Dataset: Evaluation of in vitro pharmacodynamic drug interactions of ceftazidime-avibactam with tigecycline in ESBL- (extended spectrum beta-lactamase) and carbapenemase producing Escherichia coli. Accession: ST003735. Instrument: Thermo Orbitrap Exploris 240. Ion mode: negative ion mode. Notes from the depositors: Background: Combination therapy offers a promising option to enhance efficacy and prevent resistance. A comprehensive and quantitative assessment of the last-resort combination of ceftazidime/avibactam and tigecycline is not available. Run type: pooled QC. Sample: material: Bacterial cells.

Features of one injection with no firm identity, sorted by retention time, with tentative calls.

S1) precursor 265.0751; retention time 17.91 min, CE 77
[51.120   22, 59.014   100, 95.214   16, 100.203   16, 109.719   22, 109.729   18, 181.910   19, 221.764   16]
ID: Best ion formula, uncertain: C10H17O6S-. Some main peaks are unassigned, so the spectrum may be mixed.

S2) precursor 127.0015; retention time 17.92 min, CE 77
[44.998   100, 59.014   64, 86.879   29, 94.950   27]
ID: Likely salt cluster ion: C3H4O4Na-. A better scan would help confirm this.

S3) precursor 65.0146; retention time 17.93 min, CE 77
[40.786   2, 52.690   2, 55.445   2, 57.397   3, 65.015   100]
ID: Composition C3HN2-; not identified further. A better scan would help confirm this.

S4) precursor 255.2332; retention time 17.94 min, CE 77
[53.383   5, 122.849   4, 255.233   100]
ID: Composition C16H31O2-; not identified further. A better scan would help confirm this.

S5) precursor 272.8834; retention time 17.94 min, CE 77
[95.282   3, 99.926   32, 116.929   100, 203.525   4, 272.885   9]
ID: Likely inorganic or metal-containing ion. A better scan would help confirm this.

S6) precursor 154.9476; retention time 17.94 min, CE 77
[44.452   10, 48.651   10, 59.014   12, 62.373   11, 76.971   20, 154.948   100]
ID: Composition C2H3O4S2-; not identified further. A better scan would help confirm this. The spectrum may be mixed.

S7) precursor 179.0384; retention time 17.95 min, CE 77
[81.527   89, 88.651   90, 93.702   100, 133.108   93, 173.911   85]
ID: Best ion formula, uncertain: C6H11O4S-. Another ion of the same compound would help confirm this. Some main peaks are unassigned, so the spectrum may be mixed.

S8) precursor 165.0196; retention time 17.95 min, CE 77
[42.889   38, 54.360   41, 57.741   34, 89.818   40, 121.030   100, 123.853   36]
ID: Composition C8H5O4-; not identified further. A better scan would help confirm this. Some main peaks are unassigned, so the spectrum may be mixed.

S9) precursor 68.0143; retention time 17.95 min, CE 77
[49.194   7, 49.683   6, 50.004   61 [C3N- loss of H2O], 53.065   6, 68.014   100 [C3H2NO- (precursor)]]
ID: Ion C3H2NO-, likely [M-H]- of C3H3NO; structure open. A better scan would help confirm this.

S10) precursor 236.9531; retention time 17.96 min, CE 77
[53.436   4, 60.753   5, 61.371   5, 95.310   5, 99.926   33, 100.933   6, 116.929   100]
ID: Likely inorganic or metal-containing ion. A better scan would help confirm this.

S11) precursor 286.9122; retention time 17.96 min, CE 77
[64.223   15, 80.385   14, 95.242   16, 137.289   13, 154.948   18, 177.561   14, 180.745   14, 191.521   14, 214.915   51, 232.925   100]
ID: Likely inorganic or metal-containing ion. A better scan would help confirm this.

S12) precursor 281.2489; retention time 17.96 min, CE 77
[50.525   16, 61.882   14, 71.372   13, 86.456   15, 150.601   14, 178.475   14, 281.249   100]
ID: Composition C18H33O2-; not identified further. A better scan would help confirm this.

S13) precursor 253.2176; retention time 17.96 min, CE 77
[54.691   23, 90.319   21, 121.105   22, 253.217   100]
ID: Composition C16H29O2-; not identified further. A better scan would help confirm this.

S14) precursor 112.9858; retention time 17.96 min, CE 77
[47.753   14, 49.093   11, 66.864   14, 68.996   100 [CF3- loss of CO2], 94.593   13, 106.108   15]
ID: [M-H]- of C2HF3O2, probably Trifluoroacetic acid, O=C(O)C(F)(F)F. A better scan would help confirm this.
Candidates for C2HF3O2 [M-H]-, with the chance of each: Trifluoroacetic acid, O=C(O)C(F)(F)F 0.78; none of these 0.22

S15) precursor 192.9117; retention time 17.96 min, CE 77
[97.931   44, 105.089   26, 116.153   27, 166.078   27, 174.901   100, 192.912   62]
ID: Likely inorganic or metal-containing ion. A better scan would help confirm this.

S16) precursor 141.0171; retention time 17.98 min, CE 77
[59.014   100 [C2H3O2- loss of C2H3NaO2]]
ID: Best ion formula, uncertain: C4H6NaO4-. Another ion of the same compound would help confirm this.

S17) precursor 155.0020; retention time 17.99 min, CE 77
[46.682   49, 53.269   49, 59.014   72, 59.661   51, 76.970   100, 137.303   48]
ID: Best ion formula, uncertain: C3H7O5S-.

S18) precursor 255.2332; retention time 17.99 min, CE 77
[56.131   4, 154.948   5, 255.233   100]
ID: Composition C16H31O2-; not identified further. A better scan would help confirm this.

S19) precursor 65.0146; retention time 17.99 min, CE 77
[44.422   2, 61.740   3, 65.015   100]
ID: Composition C3HN2-; not identified further. A better scan would help confirm this.

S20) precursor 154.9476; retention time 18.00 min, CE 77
[59.014   17 [C2H3O2- loss of O2S2], 61.987   9, 76.970   29 [CHO2S- loss of CH2O2S], 154.948   100 [C2H3O4S2- (precursor)]]
ID: Best ion formula, uncertain: C2H3O4S2-. A better scan would help confirm this. The spectrum may be mixed.

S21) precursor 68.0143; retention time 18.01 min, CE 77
[50.004   41 [C3N- loss of H2O], 58.613   6, 68.014   100 [C3H2NO- (precursor)]]
ID: Ion C3H2NO-, likely [M-H]- of C3H3NO; structure open. A better scan would help confirm this.

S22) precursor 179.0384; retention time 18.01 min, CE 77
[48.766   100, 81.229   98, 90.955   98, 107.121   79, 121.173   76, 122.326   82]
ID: Best ion formula, uncertain: C6H11O4S-. A better scan would help confirm this. Some main peaks are unassigned, so the spectrum may be mixed.
